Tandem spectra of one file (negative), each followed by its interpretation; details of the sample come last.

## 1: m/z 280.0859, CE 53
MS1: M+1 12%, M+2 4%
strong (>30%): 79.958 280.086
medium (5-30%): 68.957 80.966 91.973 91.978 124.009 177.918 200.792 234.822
Likely calcium adduct ion: CaC12H18NO4-. Estimated probability 0.57. Retention time: 6.1 min.

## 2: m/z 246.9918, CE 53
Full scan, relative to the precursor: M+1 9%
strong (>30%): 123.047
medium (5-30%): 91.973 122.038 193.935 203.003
The ion is C8H7O7S-. This scan alone may not settle the call. Retention time: 6.1 min.

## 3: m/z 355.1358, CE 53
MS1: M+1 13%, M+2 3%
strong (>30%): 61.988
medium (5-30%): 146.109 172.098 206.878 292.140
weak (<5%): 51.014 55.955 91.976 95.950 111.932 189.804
Formula candidates: C12H23N2O10- (score 0.10, explains 33%). Retention time: 6.2 min.

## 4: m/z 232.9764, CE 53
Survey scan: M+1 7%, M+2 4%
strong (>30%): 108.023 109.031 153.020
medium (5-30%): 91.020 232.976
The ion is C7H5O7S-. Retention time: 6.2 min.

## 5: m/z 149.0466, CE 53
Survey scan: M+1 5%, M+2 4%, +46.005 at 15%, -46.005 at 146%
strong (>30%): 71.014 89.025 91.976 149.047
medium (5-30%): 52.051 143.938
Ion formula probably C6H5N4O-. Some main peaks are unassigned, so the spectrum may be mixed. Retention time: 6.2 min.

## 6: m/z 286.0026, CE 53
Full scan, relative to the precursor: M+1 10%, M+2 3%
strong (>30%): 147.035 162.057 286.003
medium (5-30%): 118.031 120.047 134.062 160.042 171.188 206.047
C10H8NO7S-; most likely C10H9NO7S as [M-H]-. No structure assigned. Estimated probability 0.72. Retention time: 6.2 min.
Chance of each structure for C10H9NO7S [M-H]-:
O=C(O)CC1C(=O)Nc2ccc(OS(=O)(=O)O)cc21 (in silico) (14%)
not listed (86%)
Peak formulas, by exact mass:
118.031 C7H4NO-
134.062 C8H8NO-
160.042 C9H6NO2-
162.057 C9H8NO2-
206.047 C10H8NO4- loss of SO3
286.003 C10H8NO7S- (precursor)

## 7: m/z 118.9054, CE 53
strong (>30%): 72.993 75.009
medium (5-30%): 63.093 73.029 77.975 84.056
No annotation. The spectrum may be mixed. Retention time: 6.2 min.

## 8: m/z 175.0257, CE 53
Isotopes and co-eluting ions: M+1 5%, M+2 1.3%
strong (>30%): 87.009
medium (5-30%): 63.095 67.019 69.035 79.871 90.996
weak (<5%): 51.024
The ion at 87.009 would be the monomer if this is a proton-bound dimer. Retention time: 6.2 min.

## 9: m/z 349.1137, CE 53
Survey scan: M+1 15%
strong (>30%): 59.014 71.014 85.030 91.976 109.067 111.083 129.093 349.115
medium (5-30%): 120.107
Ion formula probably C14H21O10-. Estimated probability 0.65. Retention time: 6.2 min.
Chance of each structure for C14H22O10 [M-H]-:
O=C(O)CCCCCCC(=O)OC1OC(C(=O)O)C(O)C(O)C1O (in silico) (13%)
not listed (87%)
Peak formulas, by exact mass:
59.014 C2H3O2-
71.014 C3H3O2-
85.030 C4H5O2-
129.093 C7H13O2-
349.115 C14H21O10- (precursor)

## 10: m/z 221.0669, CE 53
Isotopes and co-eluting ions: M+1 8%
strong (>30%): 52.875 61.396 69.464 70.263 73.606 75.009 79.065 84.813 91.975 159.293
Ion formula probably C8H13O7-. This scan alone may not settle the call. Some main peaks are unassigned, so the spectrum may be mixed. Retention time: 6.2 min.

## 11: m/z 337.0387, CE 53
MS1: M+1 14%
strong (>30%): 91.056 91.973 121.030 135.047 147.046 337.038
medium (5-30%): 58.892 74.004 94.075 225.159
The ion is C15H13O7S-. This scan alone may not settle the call. Retention time: 6.2 min.

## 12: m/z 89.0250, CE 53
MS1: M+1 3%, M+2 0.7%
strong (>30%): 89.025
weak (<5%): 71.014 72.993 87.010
C3H5O3-; most likely C3H6O3 as [M-H]-. No structure assigned. Estimated probability 0.84. Retention time: 6.3 min.
Chance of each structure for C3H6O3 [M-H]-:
Lactic acid, CC(O)C(=O)O (12%)
1,1-dihydroxypropan-2-one, CC(=O)C(O)O (8%)
Dihydroxyacetone, O=C(CO)CO (6%)
prop-2-ene-1,1,2-triol, C=C(O)C(O)O (5%)
3,3-dihydroxypropanal, O=CCC(O)O (4%)
not listed (65%)
Peak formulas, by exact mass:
71.014 C3H3O2- loss of H2O
72.993 C2HO3- loss of CH4
89.025 C3H5O3- (precursor)

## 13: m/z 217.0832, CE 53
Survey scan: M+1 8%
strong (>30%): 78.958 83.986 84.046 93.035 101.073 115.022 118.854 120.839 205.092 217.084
Tentatively N-lactoylglutamine, CC(O)C(=O)NC(CCC(N)=O)C(=O)O (C8H14N2O5, [M-H]-). Likely class: Carboxylic acids and derivatives. This scan alone may not settle the call. Estimated probability 0.63. Retention time: 6.3 min.
Chance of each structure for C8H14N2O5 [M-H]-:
N-lactoylglutamine, CC(O)C(=O)NC(CCC(N)=O)C(=O)O (63%)
not listed (37%)
Peak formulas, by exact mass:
83.986 C3O3-•
84.046 C4H6NO-
93.035 C6H5O-
101.073 C4H9N2O-
217.084 C8H13N2O5- (precursor)

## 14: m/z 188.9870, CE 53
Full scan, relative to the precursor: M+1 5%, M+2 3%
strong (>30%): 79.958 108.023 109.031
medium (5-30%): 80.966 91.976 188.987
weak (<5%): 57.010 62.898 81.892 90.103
The ion is C6H5O5S-. Retention time: 6.3 min.

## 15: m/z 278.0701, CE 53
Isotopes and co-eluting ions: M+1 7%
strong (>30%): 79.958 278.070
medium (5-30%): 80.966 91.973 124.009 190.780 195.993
Ion formula probably C10H16NO6S-. Estimated probability 0.64. Retention time: 6.3 min.
Peak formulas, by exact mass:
80.966 HO3S-
124.009 C2H6NO3S-
195.993 C4H6NO6S- loss of C6H10
278.070 C10H16NO6S- (precursor)

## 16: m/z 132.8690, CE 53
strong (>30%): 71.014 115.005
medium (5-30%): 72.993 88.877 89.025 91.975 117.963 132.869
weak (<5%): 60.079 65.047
No annotation. The spectrum may be mixed. Retention time: 6.3 min.

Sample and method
Sample origin: Rattus norvegicus
Acquired on: Thermo Q Exactive Orbitrap
Preparation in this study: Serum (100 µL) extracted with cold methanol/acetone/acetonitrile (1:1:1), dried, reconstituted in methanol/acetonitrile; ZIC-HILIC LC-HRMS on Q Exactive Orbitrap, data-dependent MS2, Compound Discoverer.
Dose: 15 mg/kg/day
Material: serum
Health: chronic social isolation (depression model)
Time: 3 weeks treatment
Treatment: fluoxetine
Title: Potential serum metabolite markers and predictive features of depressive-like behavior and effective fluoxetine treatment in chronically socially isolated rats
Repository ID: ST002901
